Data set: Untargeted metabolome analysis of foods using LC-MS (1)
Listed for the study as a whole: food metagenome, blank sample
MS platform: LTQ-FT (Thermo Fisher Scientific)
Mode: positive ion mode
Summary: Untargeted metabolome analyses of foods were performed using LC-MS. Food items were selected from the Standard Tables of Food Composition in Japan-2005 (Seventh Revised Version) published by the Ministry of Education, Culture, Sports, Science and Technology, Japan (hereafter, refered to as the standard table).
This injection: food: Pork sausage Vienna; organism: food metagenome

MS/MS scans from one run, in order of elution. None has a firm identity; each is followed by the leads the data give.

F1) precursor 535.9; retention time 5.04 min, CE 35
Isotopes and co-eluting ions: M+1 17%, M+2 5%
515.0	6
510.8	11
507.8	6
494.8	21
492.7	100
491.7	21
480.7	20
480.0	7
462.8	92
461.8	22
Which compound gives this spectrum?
Likely inorganic or metal-containing ion.

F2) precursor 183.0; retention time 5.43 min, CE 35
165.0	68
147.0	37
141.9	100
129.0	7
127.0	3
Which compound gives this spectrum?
Likely inorganic or metal-containing ion.

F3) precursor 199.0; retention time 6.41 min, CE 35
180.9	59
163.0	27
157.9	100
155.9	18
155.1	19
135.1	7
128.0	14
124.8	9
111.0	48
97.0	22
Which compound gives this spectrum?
Likely inorganic or metal-containing ion.

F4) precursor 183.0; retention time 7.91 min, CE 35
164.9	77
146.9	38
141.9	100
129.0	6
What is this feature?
Likely inorganic or metal-containing ion.

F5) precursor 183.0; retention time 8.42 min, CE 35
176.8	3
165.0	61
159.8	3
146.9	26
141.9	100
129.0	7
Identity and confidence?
Likely inorganic or metal-containing ion.

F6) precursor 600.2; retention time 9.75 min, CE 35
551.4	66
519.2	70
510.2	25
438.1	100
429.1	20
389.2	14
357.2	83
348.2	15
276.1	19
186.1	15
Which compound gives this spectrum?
Likely multiply charged ion. Another ion of the same compound would help confirm this.

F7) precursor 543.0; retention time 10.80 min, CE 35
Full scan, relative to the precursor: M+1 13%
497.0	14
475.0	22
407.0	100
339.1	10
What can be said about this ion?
Likely inorganic or metal-containing ion.

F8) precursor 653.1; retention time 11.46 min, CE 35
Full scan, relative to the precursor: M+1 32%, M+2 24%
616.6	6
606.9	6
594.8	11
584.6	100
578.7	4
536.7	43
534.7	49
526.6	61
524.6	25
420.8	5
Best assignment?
Likely inorganic or metal-containing ion.

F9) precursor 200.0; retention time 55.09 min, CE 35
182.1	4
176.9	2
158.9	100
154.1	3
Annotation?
Likely inorganic or metal-containing ion.

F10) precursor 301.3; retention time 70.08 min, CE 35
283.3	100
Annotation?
Tentative composition C18H38NO2+. What was isolated is the M+1 isotope of that ion.

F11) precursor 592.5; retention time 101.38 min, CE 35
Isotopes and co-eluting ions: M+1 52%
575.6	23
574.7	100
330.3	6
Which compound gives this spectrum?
Likely inorganic or metal-containing ion.

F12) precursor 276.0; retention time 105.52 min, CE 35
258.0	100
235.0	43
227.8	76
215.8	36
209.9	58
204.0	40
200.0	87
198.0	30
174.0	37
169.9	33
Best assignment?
Likely inorganic or metal-containing ion.

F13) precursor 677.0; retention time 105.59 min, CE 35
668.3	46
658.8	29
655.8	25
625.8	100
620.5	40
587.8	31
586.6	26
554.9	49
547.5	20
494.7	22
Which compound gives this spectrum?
Likely inorganic or metal-containing ion.

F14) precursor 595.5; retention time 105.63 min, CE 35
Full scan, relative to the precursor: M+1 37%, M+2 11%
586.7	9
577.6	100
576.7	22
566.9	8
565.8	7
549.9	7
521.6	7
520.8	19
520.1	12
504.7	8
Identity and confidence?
Likely inorganic or metal-containing ion.

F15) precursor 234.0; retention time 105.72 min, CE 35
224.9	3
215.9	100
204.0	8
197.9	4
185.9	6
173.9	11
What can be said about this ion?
Likely inorganic or metal-containing ion.
